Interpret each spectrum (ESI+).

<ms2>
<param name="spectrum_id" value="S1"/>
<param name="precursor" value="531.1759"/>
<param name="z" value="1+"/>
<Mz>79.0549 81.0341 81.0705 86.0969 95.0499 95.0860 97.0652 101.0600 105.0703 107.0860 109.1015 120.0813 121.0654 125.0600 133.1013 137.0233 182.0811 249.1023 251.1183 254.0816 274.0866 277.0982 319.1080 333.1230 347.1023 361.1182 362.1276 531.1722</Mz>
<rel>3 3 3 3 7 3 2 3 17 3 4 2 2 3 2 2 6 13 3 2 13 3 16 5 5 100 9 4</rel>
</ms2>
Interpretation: By mass alone: 105.0703 C8H9+, 95.0499 C6H7O+. Ranked ion formulas (unconfirmed): C29H27N2O8+ (score 0.37, explains 89%). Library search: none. RT = 12.0 min

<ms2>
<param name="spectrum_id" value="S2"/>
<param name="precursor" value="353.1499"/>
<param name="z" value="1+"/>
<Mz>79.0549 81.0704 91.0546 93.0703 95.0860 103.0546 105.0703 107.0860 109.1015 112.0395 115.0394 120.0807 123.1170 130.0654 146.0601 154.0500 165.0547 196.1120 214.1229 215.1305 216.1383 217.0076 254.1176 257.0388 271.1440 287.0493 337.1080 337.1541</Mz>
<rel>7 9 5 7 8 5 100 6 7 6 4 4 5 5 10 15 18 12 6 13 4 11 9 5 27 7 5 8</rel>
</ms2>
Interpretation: Ranked ion formulas (unconfirmed): C20H21N2O4+ (score 0.64, explains 76%). If right, neutral C20H20N2O4, [M+H]+. Assuming C20H21N2O4+: peaks explained: 271.1440 C16H19N2O2+, 254.1176 C16H16NO2+, 216.1383 C14H18NO+, 214.1229 C14H16NO+, 196.1120 C14H14N+, 165.0547 C9H9O3+, 154.0500 C7H8NO3+, 146.0601 C9H8NO+, 130.0654 C9H8N+, 123.1170 C9H15+, 115.0394 C5H7O3+, 112.0395 C5H6NO2+, 109.1015 C8H13+, 107.0860 C8H11+, 105.0703 C8H9+, 103.0546 C8H7+, 95.0860 C7H11+, 93.0703 C7H9+, 91.0546 C7H7+, 81.0704 C6H9+, 79.0549 C6H7+. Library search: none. RT = 12.0 min

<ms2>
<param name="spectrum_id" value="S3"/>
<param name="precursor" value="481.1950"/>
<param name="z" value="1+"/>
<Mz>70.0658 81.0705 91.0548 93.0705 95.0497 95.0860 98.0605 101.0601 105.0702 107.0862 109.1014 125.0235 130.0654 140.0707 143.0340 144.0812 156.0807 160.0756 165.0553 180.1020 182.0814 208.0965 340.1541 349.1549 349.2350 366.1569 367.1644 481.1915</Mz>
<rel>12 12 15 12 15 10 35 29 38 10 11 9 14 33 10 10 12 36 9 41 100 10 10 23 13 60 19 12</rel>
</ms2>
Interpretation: By mass alone: 156.0807 C11H10N+, 144.0812 C10H10N+, 143.0340 C6H7O4+, 140.0707 C7H10NO2+, 130.0654 C9H8N+, 125.0235 C6H5O3+, 109.1014 C8H13+, 107.0862 C8H11+, 105.0702 C8H9+, 101.0601 C5H9O2+, 98.0605 C5H8NO+, 95.0860 C7H11+, 95.0497 C6H7O+, 93.0705 C7H9+, 91.0548 C7H7+, 81.0705 C6H9+. Ranked ion formulas (unconfirmed): C24H30N2NaO7+ (score 0.16, explains 87%). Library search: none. RT = 12.1 min

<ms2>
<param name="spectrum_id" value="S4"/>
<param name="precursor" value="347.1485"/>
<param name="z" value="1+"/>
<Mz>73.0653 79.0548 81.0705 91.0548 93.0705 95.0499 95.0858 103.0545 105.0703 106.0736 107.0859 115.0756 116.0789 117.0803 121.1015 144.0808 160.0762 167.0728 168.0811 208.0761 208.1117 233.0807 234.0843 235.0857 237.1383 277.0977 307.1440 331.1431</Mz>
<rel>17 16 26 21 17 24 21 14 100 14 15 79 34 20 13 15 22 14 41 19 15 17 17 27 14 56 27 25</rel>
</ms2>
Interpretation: Best ion formula, uncertain: C19H23O6+. Another ion of the same compound would help confirm this. Much of the strong signal is not assigned to this ion. RT = 12.3 min

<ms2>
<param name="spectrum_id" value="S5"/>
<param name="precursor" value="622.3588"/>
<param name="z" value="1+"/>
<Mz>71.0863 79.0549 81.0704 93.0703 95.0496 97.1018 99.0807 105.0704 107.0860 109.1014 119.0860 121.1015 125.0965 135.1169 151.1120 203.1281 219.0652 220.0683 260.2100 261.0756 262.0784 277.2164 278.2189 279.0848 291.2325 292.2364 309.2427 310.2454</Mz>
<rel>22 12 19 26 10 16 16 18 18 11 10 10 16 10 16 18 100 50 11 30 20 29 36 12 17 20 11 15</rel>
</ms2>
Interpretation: C33H52NO10+; most likely C33H48O10 as [M+NH4]+. No structure assigned. RT = 12.3 min.
Assigned peaks: 309.2427: C19H33O3+; 291.2325: C19H31O2+; 277.2164: C18H29O2+; 261.0756: C14H13O5+; 219.0652: C12H11O4+; 203.1281: C10H19O4+; 151.1120: C10H15O+; 135.1169: C10H15+; 125.0965: C8H13O+; 121.1015: C9H13+; 119.0860: C9H11+; 109.1014: C8H13+; 107.0860: C8H11+; 105.0704: C8H9+; 99.0807: C6H11O+; 97.1018: C7H13+; 95.0496: C6H7O+; 93.0703: C7H9+; 81.0704: C6H9+; 79.0549: C6H7+; 71.0863: C5H11+

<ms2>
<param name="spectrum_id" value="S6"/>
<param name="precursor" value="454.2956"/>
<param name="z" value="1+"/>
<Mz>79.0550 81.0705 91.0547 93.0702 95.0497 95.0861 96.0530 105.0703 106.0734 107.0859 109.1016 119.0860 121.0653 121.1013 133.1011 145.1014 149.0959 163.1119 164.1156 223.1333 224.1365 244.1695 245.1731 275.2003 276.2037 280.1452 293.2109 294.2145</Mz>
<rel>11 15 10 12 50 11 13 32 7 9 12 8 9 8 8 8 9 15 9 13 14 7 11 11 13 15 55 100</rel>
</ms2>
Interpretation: By mass alone: 163.1119 C11H15O+, 145.1014 C11H13+, 133.1011 C10H13+, 121.1013 C9H13+, 121.0653 C8H9O+, 119.0860 C9H11+, 109.1016 C8H13+, 107.0859 C8H11+, 105.0703 C8H9+, 95.0861 C7H11+, 95.0497 C6H7O+, 93.0702 C7H9+, 91.0547 C7H7+, 81.0705 C6H9+. Formula: undetermined. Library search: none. RT = 12.4 min

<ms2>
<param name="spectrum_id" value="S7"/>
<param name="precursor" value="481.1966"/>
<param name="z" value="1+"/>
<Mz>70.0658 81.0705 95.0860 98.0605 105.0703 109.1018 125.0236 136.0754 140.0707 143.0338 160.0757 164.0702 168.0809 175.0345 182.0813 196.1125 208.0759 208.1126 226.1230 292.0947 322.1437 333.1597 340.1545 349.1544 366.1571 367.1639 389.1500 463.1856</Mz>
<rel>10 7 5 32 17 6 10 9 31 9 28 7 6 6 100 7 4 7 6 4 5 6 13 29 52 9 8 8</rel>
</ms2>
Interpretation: Best ion formula, uncertain: C26H29N2O7+. A better scan would help confirm this. RT = 12.4 min.
Assigned peaks: 389.1500: C23H21N2O4+; 340.1545: C20H22NO4+; 333.1597: C21H21N2O2+; 322.1437: C20H20NO3+; 226.1230: C15H16NO+; 208.1126: C15H14N+; 208.0759: C14H10NO+; 196.1125: C14H14N+; 182.0813: C9H12NO3+; 175.0345: C5H7N2O5+; 168.0809: C12H10N+; 164.0702: C9H10NO2+; 160.0757: C10H10NO+; 143.0338: C6H7O4+; 140.0707: C7H10NO2+; 136.0754: C8H10NO+; 125.0236: C6H5O3+; 109.1018: C8H13+; 105.0703: C8H9+; 98.0605: C5H8NO+; 95.0860: C7H11+; 81.0705: C6H9+; 70.0658: C4H8N+

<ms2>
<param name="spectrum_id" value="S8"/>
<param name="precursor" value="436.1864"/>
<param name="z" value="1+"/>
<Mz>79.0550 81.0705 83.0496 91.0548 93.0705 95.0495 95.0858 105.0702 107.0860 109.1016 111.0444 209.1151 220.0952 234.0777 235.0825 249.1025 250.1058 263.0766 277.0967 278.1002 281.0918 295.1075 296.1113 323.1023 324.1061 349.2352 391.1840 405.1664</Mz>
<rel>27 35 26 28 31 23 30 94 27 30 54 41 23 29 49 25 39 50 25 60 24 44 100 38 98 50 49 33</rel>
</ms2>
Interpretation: By mass alone: 111.0444 C6H7O2+, 109.1016 C8H13+, 107.0860 C8H11+, 105.0702 C8H9+, 95.0858 C7H11+, 95.0495 C6H7O+, 93.0705 C7H9+, 91.0548 C7H7+, 83.0496 C5H7O+, 81.0705 C6H9+. Formula: undetermined. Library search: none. RT = 12.5 min

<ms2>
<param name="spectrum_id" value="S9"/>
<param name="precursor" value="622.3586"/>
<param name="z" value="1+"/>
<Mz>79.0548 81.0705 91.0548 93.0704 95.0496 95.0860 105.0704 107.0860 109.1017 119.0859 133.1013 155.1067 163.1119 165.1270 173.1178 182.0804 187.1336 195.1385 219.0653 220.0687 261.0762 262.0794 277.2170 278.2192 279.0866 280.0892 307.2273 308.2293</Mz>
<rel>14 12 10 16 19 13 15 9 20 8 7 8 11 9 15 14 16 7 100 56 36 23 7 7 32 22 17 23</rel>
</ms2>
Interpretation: C33H52NO10+; most likely C33H48O10 as [M+NH4]+. No structure assigned. RT = 12.5 min.
Assigned peaks: 307.2273: C19H31O3+; 280.0892: C21H12O+•; 279.0866: C14H15O6+; 277.2170: C18H29O2+; 261.0762: C14H13O5+; 219.0653: C12H11O4+; 195.1385: C12H19O2+; 187.1336: C10H19O3+; 173.1178: C9H17O3+; 165.1270: C11H17O+; 163.1119: C11H15O+; 155.1067: C9H15O2+; 133.1013: C10H13+; 119.0859: C9H11+; 109.1017: C8H13+; 107.0860: C8H11+; 105.0704: C8H9+; 95.0860: C7H11+; 95.0496: C6H7O+; 93.0704: C7H9+; 91.0548: C7H7+; 81.0705: C6H9+; 79.0548: C6H7+

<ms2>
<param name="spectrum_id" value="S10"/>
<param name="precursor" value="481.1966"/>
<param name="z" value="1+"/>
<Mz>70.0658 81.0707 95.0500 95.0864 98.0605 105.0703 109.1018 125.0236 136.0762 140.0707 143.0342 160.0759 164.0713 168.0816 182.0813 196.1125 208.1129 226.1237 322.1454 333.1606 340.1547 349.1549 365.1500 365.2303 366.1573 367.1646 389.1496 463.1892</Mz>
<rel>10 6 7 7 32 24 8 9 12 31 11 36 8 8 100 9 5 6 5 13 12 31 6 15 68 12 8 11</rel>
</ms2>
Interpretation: Best ion formula, uncertain: C26H29N2O7+. A better scan would help confirm this. RT = 12.5 min.
Assigned peaks: 389.1496: C23H21N2O4+; 366.1573: C21H22N2O4+•; 365.1500: C21H21N2O4+; 349.1549: C21H21N2O3+; 340.1547: C20H22NO4+; 333.1606: C21H21N2O2+; 322.1454: C20H20NO3+; 226.1237: C15H16NO+; 208.1129: C15H14N+; 196.1125: C14H14N+; 182.0813: C9H12NO3+; 168.0816: C12H10N+; 164.0713: C9H10NO2+; 160.0759: C10H10NO+; 143.0342: C6H7O4+; 140.0707: C7H10NO2+; 136.0762: C8H10NO+; 125.0236: C6H5O3+; 109.1018: C8H13+; 105.0703: C8H9+; 98.0605: C5H8NO+; 95.0864: C7H11+; 95.0500: C6H7O+; 81.0707: C6H9+; 70.0658: C4H8N+

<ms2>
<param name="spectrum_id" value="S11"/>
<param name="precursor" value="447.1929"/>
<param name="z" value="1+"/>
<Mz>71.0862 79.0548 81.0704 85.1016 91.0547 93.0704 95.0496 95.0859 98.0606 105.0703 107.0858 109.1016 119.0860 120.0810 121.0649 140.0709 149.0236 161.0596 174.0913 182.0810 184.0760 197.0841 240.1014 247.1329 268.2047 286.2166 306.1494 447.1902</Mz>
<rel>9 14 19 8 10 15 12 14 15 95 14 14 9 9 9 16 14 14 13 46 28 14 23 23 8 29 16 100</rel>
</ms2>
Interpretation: Best ion formula, uncertain: C26H27N2O5+. A better scan would help confirm this. RT = 12.6 min.
Assigned peaks: 447.1902: precursor; 306.1494: C20H20NO2+; 247.1329: C15H19O3+; 197.0841: C13H11NO+•; 184.0760: C12H10NO+; 182.0810: C9H12NO3+; 174.0913: C11H12NO+; 161.0596: C10H9O2+; 149.0236: C8H5O3+; 140.0709: C7H10NO2+; 121.0649: C8H9O+; 120.0810: C8H10N+; 119.0860: C9H11+; 109.1016: C8H13+; 107.0858: C8H11+; 105.0703: C8H9+; 98.0606: C5H8NO+; 95.0859: C7H11+; 95.0496: C6H7O+; 93.0704: C7H9+; 91.0547: C7H7+; 85.1016: C6H13+; 81.0704: C6H9+; 79.0548: C6H7+; 71.0862: C5H11+

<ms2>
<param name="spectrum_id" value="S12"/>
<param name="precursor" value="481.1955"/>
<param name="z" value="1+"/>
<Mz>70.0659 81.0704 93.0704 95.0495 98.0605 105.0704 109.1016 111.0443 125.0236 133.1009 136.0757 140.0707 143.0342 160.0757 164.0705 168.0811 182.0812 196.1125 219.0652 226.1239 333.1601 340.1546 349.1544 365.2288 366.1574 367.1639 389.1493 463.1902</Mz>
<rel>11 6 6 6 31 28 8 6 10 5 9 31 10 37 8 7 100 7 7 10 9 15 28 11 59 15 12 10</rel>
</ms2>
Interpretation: Best ion formula, uncertain: C26H29N2O7+. A better scan would help confirm this. RT = 12.6 min.
Assigned peaks: 367.1639: C18H25NO7+•; 366.1574: C21H22N2O4+•; 340.1546: C20H22NO4+; 333.1601: C21H21N2O2+; 226.1239: C15H16NO+; 219.0652: C12H11O4+; 196.1125: C14H14N+; 182.0812: C9H12NO3+; 168.0811: C12H10N+; 164.0705: C9H10NO2+; 160.0757: C10H10NO+; 143.0342: C6H7O4+; 140.0707: C7H10NO2+; 136.0757: C8H10NO+; 133.1009: C10H13+; 125.0236: C6H5O3+; 111.0443: C6H7O2+; 109.1016: C8H13+; 105.0704: C8H9+; 98.0605: C5H8NO+; 95.0495: C6H7O+; 93.0704: C7H9+; 81.0704: C6H9+; 70.0659: C4H8N+

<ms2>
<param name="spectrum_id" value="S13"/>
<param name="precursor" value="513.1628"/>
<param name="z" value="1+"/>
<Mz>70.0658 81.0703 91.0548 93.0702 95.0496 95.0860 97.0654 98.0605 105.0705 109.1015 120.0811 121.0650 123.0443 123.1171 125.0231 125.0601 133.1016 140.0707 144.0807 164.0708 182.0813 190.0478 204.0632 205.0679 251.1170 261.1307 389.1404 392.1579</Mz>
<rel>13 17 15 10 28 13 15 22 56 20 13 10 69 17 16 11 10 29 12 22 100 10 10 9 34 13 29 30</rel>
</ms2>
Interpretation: By mass alone: 144.0807 C10H10N+, 140.0707 C7H10NO2+, 133.1016 C10H13+, 125.0601 C7H9O2+, 123.1171 C9H15+, 123.0443 C7H7O2+, 121.0650 C8H9O+, 120.0811 C8H10N+, 109.1015 C8H13+, 105.0705 C8H9+, 98.0605 C5H8NO+, 97.0654 C6H9O+, 95.0860 C7H11+, 95.0496 C6H7O+, 93.0702 C7H9+, 91.0548 C7H7+, 81.0703 C6H9+. Formula: undetermined. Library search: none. RT = 12.6 min

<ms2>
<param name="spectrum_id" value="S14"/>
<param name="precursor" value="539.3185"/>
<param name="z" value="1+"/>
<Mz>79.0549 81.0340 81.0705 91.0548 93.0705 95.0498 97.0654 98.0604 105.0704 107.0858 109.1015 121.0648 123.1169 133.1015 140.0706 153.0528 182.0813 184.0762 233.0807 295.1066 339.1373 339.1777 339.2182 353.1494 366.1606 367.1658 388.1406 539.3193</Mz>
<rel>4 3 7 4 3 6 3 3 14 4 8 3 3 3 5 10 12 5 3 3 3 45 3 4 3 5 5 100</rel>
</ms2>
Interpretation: C27H48NaO9+; most likely C27H48O9 as [M+Na]+. No structure assigned. A better scan would help confirm this. RT = 12.7 min.
Assigned peaks: 539.3193: precursor; 339.2182: C19H31O5+; 339.1777: C16H28NaO6+; 233.0807: C13H13O4+; 153.0528: C6H10NaO3+; 133.1015: C10H13+; 123.1169: C9H15+; 121.0648: C8H9O+; 109.1015: C8H13+; 107.0858: C8H11+; 105.0704: C8H9+; 97.0654: C6H9O+; 95.0498: C6H7O+; 93.0705: C7H9+; 91.0548: C7H7+; 81.0705: C6H9+; 81.0340: C5H5O+; 79.0549: C6H7+

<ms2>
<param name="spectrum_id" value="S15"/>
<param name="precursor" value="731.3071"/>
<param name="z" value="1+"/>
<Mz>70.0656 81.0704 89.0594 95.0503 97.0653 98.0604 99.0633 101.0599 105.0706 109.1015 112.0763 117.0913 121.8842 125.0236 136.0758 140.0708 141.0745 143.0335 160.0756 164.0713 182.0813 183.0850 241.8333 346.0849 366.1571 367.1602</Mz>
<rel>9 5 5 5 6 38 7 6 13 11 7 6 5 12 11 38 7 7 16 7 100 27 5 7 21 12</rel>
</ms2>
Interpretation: By mass alone: 140.0708 C7H10NO2+, 136.0758 C8H10NO+, 125.0236 C6H5O3+, 117.0913 C6H13O2+, 112.0763 C6H10NO+, 109.1015 C8H13+, 105.0706 C8H9+, 101.0599 C5H9O2+, 98.0604 C5H8NO+, 97.0653 C6H9O+, 81.0704 C6H9+, 70.0656 C4H8N+. Formula: undetermined. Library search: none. RT = 12.7 min

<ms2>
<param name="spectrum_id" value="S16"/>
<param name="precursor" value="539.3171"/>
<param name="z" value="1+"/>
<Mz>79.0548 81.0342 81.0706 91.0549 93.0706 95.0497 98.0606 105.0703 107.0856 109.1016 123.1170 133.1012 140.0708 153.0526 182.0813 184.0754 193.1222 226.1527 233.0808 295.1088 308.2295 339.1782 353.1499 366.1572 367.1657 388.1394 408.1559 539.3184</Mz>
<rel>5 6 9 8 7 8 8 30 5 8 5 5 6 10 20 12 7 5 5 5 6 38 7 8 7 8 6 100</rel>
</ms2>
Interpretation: By mass alone: 140.0708 C7H10NO2+, 133.1012 C10H13+, 123.1170 C9H15+, 109.1016 C8H13+, 107.0856 C8H11+, 105.0703 C8H9+, 98.0606 C5H8NO+, 95.0497 C6H7O+, 93.0706 C7H9+, 91.0549 C7H7+, 81.0706 C6H9+, 79.0548 C6H7+. Formula: undetermined. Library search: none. RT = 12.7 min

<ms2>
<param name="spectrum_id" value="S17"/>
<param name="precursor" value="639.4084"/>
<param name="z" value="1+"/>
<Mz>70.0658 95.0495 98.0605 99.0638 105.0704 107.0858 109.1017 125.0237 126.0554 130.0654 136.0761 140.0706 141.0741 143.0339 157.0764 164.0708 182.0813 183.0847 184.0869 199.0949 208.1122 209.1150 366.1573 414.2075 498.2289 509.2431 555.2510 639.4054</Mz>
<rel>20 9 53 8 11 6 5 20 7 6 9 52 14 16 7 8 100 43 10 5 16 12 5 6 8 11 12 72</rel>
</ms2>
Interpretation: By mass alone: 157.0764 C10H9N2+, 143.0339 C6H7O4+, 140.0706 C7H10NO2+, 136.0761 C8H10NO+, 130.0654 C9H8N+, 126.0554 C6H8NO2+, 125.0237 C6H5O3+, 109.1017 C8H13+, 107.0858 C8H11+, 105.0704 C8H9+, 98.0605 C5H8NO+, 95.0495 C6H7O+. Formula: undetermined. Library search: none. RT = 12.7 min

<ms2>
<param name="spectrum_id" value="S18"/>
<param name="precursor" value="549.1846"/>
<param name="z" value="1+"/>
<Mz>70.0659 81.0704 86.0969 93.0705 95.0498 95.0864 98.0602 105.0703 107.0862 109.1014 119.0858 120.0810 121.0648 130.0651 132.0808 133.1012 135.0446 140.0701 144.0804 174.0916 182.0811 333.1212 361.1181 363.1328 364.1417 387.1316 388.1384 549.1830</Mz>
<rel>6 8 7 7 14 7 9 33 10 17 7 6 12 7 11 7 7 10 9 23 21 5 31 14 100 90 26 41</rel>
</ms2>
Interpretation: Best ion formula, uncertain: C27H30N2NaO9+. Another ion of the same compound would help confirm this. RT = 12.7 min.
Assigned peaks: 549.1830: precursor; 388.1384: C18H23NNaO7+; 387.1316: C21H20N2NaO4+; 364.1417: C21H20N2O4+•; 363.1328: C19H20N2NaO4+; 333.1212: C18H18N2NaO3+; 182.0811: C9H12NO3+; 174.0916: C11H12NO+; 144.0804: C10H10N+; 140.0701: C7H10NO2+; 135.0446: C8H7O2+; 133.1012: C10H13+; 132.0808: C9H10N+; 130.0651: C9H8N+; 121.0648: C8H9O+; 120.0810: C8H10N+; 119.0858: C9H11+; 109.1014: C8H13+; 107.0862: C8H11+; 105.0703: C8H9+; 98.0602: C5H8NO+; 95.0864: C7H11+; 95.0498: C6H7O+; 93.0705: C7H9+; 86.0969: C5H12N+; 81.0704: C6H9+; 70.0659: C4H8N+

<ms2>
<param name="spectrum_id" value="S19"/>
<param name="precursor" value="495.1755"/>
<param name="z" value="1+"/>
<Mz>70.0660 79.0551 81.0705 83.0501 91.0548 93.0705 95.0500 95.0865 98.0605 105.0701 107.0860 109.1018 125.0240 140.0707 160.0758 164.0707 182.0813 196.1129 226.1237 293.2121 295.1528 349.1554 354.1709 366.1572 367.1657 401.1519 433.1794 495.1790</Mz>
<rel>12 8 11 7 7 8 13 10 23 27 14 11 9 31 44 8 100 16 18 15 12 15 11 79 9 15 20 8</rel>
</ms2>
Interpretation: By mass alone: 160.0758 C10H10NO+, 140.0707 C7H10NO2+, 125.0240 C6H5O3+, 109.1018 C8H13+, 107.0860 C8H11+, 105.0701 C8H9+, 98.0605 C5H8NO+, 93.0705 C7H9+, 91.0548 C7H7+, 81.0705 C6H9+. Formula: undetermined. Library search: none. RT = 12.7 min

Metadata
Organism listed for the study: Streptomyces
MS platform: Q Exactive
Study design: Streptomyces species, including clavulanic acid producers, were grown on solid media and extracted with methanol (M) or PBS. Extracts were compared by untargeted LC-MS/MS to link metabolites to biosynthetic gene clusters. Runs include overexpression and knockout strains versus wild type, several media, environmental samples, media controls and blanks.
Sample: genotype: wild type; extract: methanol
Title: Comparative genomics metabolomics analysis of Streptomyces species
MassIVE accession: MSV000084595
